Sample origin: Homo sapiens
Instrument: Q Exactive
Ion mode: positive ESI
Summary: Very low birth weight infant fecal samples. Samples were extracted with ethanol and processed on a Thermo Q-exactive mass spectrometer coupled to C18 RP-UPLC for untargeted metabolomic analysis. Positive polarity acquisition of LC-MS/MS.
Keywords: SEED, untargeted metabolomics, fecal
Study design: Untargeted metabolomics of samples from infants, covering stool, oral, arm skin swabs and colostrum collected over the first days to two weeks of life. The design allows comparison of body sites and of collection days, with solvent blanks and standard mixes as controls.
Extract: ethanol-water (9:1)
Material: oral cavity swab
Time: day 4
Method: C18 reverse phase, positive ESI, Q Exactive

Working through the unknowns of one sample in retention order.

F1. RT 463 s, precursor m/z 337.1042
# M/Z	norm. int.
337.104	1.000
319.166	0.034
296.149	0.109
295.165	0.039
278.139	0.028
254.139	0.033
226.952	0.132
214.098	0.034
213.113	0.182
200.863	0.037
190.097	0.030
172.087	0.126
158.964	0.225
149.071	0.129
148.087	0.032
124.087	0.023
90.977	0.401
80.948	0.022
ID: Ion formula probably C18H18NaO5+. Another ion of the same compound would help confirm this.

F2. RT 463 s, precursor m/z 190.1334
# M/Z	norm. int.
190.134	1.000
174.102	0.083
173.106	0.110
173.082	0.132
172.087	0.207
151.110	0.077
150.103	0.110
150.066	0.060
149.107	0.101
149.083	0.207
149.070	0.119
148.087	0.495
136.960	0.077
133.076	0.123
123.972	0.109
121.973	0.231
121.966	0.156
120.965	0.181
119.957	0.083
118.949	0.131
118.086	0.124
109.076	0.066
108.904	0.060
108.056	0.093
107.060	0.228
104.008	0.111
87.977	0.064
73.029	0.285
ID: Ion formula probably C11H16N3+. This spectrum alone may not be enough to confirm it.

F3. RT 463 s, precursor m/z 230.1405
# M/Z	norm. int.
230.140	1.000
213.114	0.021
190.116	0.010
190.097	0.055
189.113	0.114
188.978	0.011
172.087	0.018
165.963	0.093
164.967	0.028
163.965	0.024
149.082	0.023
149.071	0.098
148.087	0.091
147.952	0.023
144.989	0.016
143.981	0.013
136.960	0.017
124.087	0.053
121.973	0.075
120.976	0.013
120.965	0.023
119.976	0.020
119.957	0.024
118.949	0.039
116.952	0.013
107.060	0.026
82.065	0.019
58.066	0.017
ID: Ion formula probably C12H16N5+.
